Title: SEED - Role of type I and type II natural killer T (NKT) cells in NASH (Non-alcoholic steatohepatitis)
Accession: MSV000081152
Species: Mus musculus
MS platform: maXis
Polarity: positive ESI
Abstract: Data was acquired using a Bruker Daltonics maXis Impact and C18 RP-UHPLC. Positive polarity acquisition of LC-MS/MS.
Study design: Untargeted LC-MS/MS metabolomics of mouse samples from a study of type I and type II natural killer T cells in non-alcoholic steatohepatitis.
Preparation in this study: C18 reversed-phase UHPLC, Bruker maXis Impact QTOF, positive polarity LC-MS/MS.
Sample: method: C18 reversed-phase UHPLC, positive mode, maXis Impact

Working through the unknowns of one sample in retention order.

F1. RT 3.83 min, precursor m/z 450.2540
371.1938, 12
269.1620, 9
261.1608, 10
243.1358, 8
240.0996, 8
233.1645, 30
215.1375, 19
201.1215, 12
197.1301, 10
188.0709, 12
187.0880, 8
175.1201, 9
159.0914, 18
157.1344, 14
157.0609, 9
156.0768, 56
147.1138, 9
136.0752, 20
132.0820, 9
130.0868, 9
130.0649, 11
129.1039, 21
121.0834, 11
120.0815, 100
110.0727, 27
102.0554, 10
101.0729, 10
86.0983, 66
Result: By mass alone: 157.1344 C8H17N2O+, 157.0609 C6H9N2O3+, 156.0768 C6H10N3O2+, 102.0554 C4H8NO2+.

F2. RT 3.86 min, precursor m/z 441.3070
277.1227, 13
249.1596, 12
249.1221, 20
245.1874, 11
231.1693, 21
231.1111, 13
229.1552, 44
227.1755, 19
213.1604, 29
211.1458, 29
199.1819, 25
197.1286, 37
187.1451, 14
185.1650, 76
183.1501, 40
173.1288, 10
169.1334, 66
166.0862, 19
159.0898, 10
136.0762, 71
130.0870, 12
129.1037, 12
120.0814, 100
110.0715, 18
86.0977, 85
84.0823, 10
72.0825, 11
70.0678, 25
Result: Ion formula probably C22H41N4O5+. Confidence 0.58.
Peaks: 110.0715 = C5H8N3+; 166.0862 = C9H12NO2+; 169.1334 = C9H17N2O+; 173.1288 = C8H17N2O2+; 183.1501 = C10H19N2O+; 185.1650 = C10H21N2O+; 187.1451 = C9H19N2O2+; 197.1286 = C10H17N2O2+; 199.1819 = C11H23N2O+; 213.1604 = C11H21N2O2+; 227.1755 = C12H23N2O2+; 229.1552 = C11H21N2O3+; 245.1874 = C12H25N2O3+; 249.1596 = C14H21N2O2+

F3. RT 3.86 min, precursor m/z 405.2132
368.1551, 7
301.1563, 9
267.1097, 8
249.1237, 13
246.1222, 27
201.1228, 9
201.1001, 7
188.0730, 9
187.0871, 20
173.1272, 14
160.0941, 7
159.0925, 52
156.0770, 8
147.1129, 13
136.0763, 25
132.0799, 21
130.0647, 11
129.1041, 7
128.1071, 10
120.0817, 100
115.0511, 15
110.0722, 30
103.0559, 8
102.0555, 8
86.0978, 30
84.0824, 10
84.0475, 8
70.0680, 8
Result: C20H29N4O5+; most likely C20H28N4O5 as [M+H]+. No structure assigned. Confidence 0.84.
Peaks: 102.0555 = C4H8NO2+; 110.0722 = C5H8N3+; 115.0511 = C4H7N2O2+; 128.1071 = C7H14NO+; 130.0647 = C9H8N+; 156.0770 = C6H10N3O2+; 159.0925 = C10H11N2+; 187.0871 = C11H11N2O+; 249.1237 = C13H17N2O3+; 267.1097 = C11H15N4O4+; 301.1563 = C17H21N2O3+
Candidates for C20H28N4O5 [M+H]+, with the chance of each: CCC(C)C(NC(=O)C(Cc1c[nH]c2ccccc12)NC(=O)C(N)CO)C(=O)O: 0.11; CC(C)CC(NC(=O)C(Cc1c[nH]c2ccccc12)NC(=O)C(N)CO)C(=O)O: 0.03; none of these: 0.86

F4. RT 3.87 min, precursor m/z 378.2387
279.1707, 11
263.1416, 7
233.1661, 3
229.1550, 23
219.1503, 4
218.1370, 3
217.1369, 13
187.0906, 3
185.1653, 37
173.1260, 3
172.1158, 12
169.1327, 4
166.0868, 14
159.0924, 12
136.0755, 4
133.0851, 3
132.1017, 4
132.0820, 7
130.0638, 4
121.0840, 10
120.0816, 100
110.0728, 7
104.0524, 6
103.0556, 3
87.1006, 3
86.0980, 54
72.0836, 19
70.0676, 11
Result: [M+H]+ of C20H31N3O4; a weak lead is Val-Ile-Phe, CCC(C)C(NC(=O)C(N)C(C)C)C(=O)NC(Cc1ccccc1)C(=O)O or something close to it. Likely class: Polypeptides. Confidence 0.52.
Peaks: 132.0820 = C9H10N+; 132.1017 = C6H14NO2+; 159.0924 = C10H11N2+; 166.0868 = C9H12NO2+; 185.1653 = C10H21N2O+; 219.1503 = C13H19N2O+; 229.1550 = C11H21N2O3+; 279.1707 = C15H23N2O3+ (loss of C5H9NO)
Candidates for C20H31N3O4 [M+H]+, with the chance of each: Val-Leu-Phe, CC(C)CC(NC(=O)C(N)C(C)C)C(=O)NC(Cc1ccccc1)C(=O)O: 0.19; Val-Ile-Phe, CCC(C)C(NC(=O)C(N)C(C)C)C(=O)NC(Cc1ccccc1)C(=O)O: 0.08; none of these: 0.73

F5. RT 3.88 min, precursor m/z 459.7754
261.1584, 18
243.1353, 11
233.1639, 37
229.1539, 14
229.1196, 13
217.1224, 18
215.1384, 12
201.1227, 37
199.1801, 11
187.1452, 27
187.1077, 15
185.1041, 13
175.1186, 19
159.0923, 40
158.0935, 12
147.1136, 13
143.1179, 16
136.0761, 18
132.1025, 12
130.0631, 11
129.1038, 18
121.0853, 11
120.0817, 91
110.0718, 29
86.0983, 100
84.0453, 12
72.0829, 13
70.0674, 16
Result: By mass alone: 159.0923 C10H11N2+, 143.1179 C7H15N2O+, 132.1025 C6H14NO2+, 110.0718 C5H8N3+. Commonly read as 159.0923 (tryptophan immonium), 110.0718 (histidine immonium), though other structures fit.

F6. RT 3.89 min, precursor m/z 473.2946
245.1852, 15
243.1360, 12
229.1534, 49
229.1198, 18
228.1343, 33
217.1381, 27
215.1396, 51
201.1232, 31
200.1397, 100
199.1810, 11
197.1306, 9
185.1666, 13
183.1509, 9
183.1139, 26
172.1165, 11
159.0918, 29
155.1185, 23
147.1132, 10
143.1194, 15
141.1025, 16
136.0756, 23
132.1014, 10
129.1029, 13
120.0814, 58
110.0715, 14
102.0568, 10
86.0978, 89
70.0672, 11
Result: By mass alone: 159.0918 C10H11N2+, 155.1185 C8H15N2O+, 141.1025 C7H13N2O+, 110.0715 C5H8N3+. Commonly read as 159.0918 (tryptophan immonium), though other structures fit.

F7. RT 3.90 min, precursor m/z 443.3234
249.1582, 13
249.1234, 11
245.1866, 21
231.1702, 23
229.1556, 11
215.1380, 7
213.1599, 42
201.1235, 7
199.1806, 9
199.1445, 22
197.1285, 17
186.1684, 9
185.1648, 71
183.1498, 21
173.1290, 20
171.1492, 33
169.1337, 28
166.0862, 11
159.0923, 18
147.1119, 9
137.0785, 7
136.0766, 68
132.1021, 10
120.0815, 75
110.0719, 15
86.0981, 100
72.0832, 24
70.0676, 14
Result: Ion formula probably C22H43N4O5+. Confidence 0.69.
Peaks: 110.0719 = C5H8N3+; 132.1021 = C6H14NO2+; 159.0923 = C10H11N2+; 166.0862 = C9H12NO2+; 169.1337 = C9H17N2O+; 171.1492 = C9H19N2O+; 173.1290 = C8H17N2O2+; 183.1498 = C10H19N2O+; 185.1648 = C10H21N2O+; 197.1285 = C10H17N2O2+; 199.1445 = C10H19N2O2+; 199.1806 = C11H23N2O+; 201.1235 = C9H17N2O3+; 213.1599 = C11H21N2O2+; 229.1556 = C11H21N2O3+; 231.1702 = C11H23N2O3+; 245.1866 = C12H25N2O3+

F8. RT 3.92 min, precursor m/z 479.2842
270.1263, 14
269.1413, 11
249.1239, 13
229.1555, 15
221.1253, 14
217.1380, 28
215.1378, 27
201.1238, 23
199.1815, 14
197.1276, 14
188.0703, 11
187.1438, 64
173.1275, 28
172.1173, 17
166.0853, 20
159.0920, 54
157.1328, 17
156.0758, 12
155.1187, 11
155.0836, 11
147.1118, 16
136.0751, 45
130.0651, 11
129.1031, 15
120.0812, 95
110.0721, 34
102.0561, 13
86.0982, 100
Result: C24H39N4O6+; most likely C24H38N4O6 as [M+H]+. No structure assigned. Likely class: Polypeptides. Confidence 0.92.
Peaks: 102.0561 = C4H8NO2+; 110.0721 = C5H8N3+; 130.0651 = C9H8N+; 155.1187 = C8H15N2O+; 159.0920 = C10H11N2+; 166.0853 = C7H10N4O+•; 187.1438 = C9H19N2O2+; 188.0703 = C11H10NO2+; 199.1815 = C11H23N2O+; 201.1238 = C9H17N2O3+; 221.1253 = C7H17N4O4+; 229.1555 = C11H21N2O3+; 249.1239 = C13H17N2O3+; 269.1413 = C17H19NO2+•; 270.1263 = C17H18O3+•

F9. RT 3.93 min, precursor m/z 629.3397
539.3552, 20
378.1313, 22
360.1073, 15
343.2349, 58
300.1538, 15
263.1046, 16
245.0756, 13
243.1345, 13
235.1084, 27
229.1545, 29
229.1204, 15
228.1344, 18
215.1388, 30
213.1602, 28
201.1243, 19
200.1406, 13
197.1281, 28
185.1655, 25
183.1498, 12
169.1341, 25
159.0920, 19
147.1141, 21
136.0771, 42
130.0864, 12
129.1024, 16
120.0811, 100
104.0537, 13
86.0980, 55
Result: By mass alone: 169.1341 C9H17N2O+, 159.0920 C10H11N2+. Commonly read as 159.0920 (tryptophan immonium), though other structures fit.

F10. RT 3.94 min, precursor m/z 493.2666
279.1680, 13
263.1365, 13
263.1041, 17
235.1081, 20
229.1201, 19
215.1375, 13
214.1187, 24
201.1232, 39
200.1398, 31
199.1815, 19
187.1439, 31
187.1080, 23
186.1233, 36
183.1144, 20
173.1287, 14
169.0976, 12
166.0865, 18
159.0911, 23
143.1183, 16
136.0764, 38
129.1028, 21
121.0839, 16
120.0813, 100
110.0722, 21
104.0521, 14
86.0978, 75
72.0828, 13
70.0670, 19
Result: C24H37N4O7+; most likely C24H36N4O7 as [M+H]+. No structure assigned. Likely class: Polypeptides. This scan alone may not settle the call. Confidence 0.86.
Peaks: 110.0722 = C5H8N3+; 143.1183 = C7H15N2O+; 166.0865 = C9H12NO2+; 169.0976 = C8H13N2O2+; 173.1287 = C8H17N2O2+; 186.1233 = C8H16N3O2+; 187.1080 = C8H15N2O3+; 187.1439 = C9H19N2O2+; 199.1815 = C11H23N2O+; 200.1398 = C9H18N3O2+; 201.1232 = C9H17N2O3+; 214.1187 = C9H16N3O3+; 235.1081 = C12H15N2O3+; 263.1041 = C13H15N2O4+; 263.1365 = C9H19N4O5+; 279.1680 = C10H23N4O5+
Candidates for C24H36N4O7 [M+H]+, with the chance of each: Asp-Leu-Phe-Val, CC(C)CC(NC(=O)C(N)CC(=O)O)C(=O)NC(Cc1ccccc1)C(=O)NC(C(=O)O)C(C)C: 0.07; CC(C)CC(N)C(=O)NC(CC(=O)O)C(=O)NC(Cc1ccccc1)C(=O)NC(C(=O)O)C(C)C (in silico): 0.03; none of these: 0.90

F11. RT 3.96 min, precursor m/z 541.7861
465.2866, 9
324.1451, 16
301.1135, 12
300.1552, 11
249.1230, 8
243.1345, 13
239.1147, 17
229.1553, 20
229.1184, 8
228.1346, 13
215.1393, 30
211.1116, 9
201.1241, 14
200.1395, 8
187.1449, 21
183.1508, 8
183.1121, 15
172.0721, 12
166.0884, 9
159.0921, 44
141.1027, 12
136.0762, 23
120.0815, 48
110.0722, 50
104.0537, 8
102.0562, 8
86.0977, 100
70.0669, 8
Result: By mass alone: 172.0721 C6H10N3O3+, 159.0921 C10H11N2+, 141.1027 C7H13N2O+. Commonly read as 159.0921 (tryptophan immonium), though other structures fit.

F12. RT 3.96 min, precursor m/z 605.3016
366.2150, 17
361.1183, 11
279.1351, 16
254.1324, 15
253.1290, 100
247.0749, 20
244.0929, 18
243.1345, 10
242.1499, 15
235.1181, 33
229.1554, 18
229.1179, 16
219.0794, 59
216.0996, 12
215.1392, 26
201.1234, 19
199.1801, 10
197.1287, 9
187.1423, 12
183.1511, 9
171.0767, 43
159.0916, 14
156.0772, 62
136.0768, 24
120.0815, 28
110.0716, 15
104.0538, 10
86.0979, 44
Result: By mass alone: 171.0767 C7H11N2O3+, 156.0772 C6H10N3O2+, 110.0716 C5H8N3+.

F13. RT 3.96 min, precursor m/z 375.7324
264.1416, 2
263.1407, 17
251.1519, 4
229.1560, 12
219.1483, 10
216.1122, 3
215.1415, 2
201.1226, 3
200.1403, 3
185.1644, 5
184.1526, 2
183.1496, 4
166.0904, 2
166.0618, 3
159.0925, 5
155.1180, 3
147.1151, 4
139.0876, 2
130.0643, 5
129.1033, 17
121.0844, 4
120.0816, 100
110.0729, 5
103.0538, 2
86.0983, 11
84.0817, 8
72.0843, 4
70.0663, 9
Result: By mass alone: 159.0925 C10H11N2+.

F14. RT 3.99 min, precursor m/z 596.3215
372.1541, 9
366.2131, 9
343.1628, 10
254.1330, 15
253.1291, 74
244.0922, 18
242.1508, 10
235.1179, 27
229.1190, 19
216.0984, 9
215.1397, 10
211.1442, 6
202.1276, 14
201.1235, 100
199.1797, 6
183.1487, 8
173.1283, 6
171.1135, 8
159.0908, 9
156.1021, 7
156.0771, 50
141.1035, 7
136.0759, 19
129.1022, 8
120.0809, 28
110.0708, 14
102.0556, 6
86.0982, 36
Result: Ion formula probably C28H44N5O9+. The selected precursor is its M+2 isotope peak. Confidence 0.61.

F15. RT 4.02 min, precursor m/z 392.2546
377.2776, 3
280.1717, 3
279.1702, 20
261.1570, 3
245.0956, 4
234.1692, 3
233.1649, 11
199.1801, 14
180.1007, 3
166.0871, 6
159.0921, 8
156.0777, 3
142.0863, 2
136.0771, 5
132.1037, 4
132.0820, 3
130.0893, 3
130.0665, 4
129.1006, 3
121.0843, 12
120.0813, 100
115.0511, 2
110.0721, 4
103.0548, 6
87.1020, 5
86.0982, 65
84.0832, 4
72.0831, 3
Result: [M+H]+ of C21H33N3O4; a weak lead is Phe-Leu-Ile, CCC(C)C(NC(=O)C(CC(C)C)NC(=O)C(N)Cc1ccccc1)C(=O)O or something close to it. Likely class: Polypeptides. Confidence 0.52.
Peaks: 103.0548 = C8H7+; 110.0721 = C5H8N3+; 130.0665 = C9H8N+; 159.0921 = C10H11N2+; 166.0871 = C9H12NO2+; 233.1649 = C14H21N2O+; 279.1702 = C15H23N2O3+
